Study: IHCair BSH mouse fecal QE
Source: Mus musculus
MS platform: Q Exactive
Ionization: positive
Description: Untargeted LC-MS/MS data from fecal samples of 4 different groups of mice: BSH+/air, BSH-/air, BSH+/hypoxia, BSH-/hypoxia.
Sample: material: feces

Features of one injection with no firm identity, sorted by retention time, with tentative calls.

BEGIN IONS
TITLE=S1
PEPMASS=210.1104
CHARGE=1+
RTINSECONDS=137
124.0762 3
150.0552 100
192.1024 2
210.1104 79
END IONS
Ion formula C9H17NNaO3+; adduct and structure open. Another ion of the same compound would help confirm this. Some main peaks are unassigned, so the spectrum may be mixed.

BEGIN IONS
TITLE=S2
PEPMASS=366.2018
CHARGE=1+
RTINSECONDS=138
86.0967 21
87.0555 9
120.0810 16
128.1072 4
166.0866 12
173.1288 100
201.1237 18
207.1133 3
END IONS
Tentatively Ser-Leu-Phe, CC(C)CC(NC(=O)C(N)CO)C(=O)NC(Cc1ccccc1)C(=O)O or a related isomer (C18H27N3O5, [M+H]+). Likely class: Polypeptides. (p = 0.53).
Assigned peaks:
86.0967 = C5H12N+
87.0555 = C3H7N2O+
120.0810 = C8H10N+
128.1072 = C7H14NO+
166.0866 = C9H12NO2+
173.1288 = C8H17N2O2+
201.1237 = C9H17N2O3+
Ranked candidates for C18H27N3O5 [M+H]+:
Ser-Leu-Phe, CC(C)CC(NC(=O)C(N)CO)C(=O)NC(Cc1ccccc1)C(=O)O (26%)
Ser-Ile-Phe, CCC(C)C(NC(=O)C(N)CO)C(=O)NC(Cc1ccccc1)C(=O)O (7%)
something else (67%)

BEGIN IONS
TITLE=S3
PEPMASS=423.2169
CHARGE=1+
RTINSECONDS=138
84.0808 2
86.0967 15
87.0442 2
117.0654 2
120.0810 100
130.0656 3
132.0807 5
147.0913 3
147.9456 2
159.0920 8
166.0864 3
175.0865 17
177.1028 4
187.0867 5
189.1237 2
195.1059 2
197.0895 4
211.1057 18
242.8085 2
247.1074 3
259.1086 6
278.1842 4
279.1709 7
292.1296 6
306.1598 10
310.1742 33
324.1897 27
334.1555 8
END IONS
Tentative formulas, best first: C18H35N2O7S+ (85% of fragment height). Low-mass fragments fit 159.0920 C10H11N2+, 120.0810 C8H10N+, 86.0967 C5H12N+. Commonly read as 120.0810 (phenylalanine immonium), though other structures fit.

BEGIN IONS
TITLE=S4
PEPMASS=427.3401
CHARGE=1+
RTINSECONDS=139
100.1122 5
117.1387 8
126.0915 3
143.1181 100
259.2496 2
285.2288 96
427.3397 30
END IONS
Tentative composition C21H43N6O3+. (p = 0.64).
Assigned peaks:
100.1122 = C6H14N+
117.1387 = C6H17N2+
143.1181 = C7H15N2O+
285.2288 = C14H29N4O2+
427.3397 = C21H43N6O3+ precursor
Ranked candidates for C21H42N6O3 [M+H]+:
O=C1NCCCCCCNC(=O)NCCCCCCNC(=O)NCCCCCCN1 (in silico) (14%)
something else (86%)

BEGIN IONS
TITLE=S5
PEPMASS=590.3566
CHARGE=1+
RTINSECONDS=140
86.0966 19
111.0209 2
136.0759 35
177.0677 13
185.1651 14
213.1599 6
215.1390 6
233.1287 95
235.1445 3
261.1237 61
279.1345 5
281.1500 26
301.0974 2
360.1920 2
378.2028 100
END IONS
Likely formula C30H47N5O7 ([M+H]+, ion C30H48N5O7+). Likely class: Polypeptides. (p = 0.87).
Assigned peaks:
86.0966 = C5H12N+
136.0759 = C8H10NO+
185.1651 = C10H21N2O+
213.1599 = C11H21N2O2+
215.1390 = C10H19N2O3+
233.1287 = C13H17N2O2+
261.1237 = C14H17N2O3+
279.1345 = C14H19N2O4+
281.1500 = C14H21N2O4+
378.2028 = C19H28N3O5+

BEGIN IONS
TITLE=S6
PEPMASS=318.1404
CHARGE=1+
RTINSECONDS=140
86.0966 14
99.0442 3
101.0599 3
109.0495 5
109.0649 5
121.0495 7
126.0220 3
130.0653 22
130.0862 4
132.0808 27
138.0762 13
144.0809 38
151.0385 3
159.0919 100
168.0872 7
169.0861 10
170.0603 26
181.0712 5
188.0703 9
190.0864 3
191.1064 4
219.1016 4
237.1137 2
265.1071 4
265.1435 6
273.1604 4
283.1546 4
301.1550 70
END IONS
Neutral losses: C6H12O6 to 138.0762. Low-mass fragments fit 159.0919 C10H11N2+, 109.0649 C7H9O+, 86.0966 C5H12N+. Commonly read as 159.0919 (tryptophan immonium), though other structures fit.

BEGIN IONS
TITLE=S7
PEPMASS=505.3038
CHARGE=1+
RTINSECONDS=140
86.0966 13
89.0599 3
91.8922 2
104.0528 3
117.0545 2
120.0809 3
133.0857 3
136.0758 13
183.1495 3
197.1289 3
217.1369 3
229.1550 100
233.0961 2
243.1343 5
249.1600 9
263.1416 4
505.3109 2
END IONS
Tentatively CCC(C)C(NC(=O)C1CCCN1C(=O)C(NC(=O)C(N)Cc1ccc(O)cc1)C(C)CC)C(=O)O or a related isomer (C26H40N4O6, [M+H]+). (p = 0.52).
Assigned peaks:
86.0966 = C5H12N+
136.0758 = C8H10NO+
229.1550 = C11H21N2O3+
243.1343 = C11H19N2O4+
249.1600 = C14H21N2O2+
Ranked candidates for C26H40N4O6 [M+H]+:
CCC(C)C(NC(=O)C1CCCN1C(=O)C(NC(=O)C(N)Cc1ccc(O)cc1)C(C)CC)C(=O)O (38%)
CCC(C)C(NC(=O)C1CCCN1C(=O)C(CC(C)C)NC(=O)C(N)Cc1ccc(O)cc1)C(=O)O (in silico) (3%)
CCC(C)C(NC(=O)C(N)Cc1ccc(O)cc1)C(=O)N1CCCC1C(=O)NC(CC(C)C)C(=O)O (in silico) (3%)
something else (56%)

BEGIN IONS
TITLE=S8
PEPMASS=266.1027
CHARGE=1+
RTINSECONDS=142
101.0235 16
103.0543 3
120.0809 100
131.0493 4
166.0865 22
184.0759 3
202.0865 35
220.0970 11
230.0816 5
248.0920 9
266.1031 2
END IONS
[M+H]+ of C13H15NO5, probably N-succinyl-phenylalanine, O=C(O)CCC(=O)NC(Cc1ccccc1)C(=O)O. Likely class: Carboxylic acids and derivatives. (p = 0.74).
Assigned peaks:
101.0235 = C4H5O3+ (*C(=O)CCC(=O)O)
120.0809 = C8H10N+ phenylalanine immonium
131.0493 = C9H7O+
166.0865 = C9H12NO2+ (*NC(Cc1ccccc1)C(=O)O)
202.0865 = C12H12NO2+ (loss of CH2O2 + H2O)
220.0970 = C12H14NO3+ (loss of CH2O2)
230.0816 = C13H12NO3+ (loss of 2 H2O)
248.0920 = C13H14NO4+ (loss of H2O)
266.1031 = C13H16NO5+ precursor
Ranked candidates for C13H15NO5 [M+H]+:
N-succinyl-phenylalanine, O=C(O)CCC(=O)NC(Cc1ccccc1)C(=O)O (74%)
something else (26%)
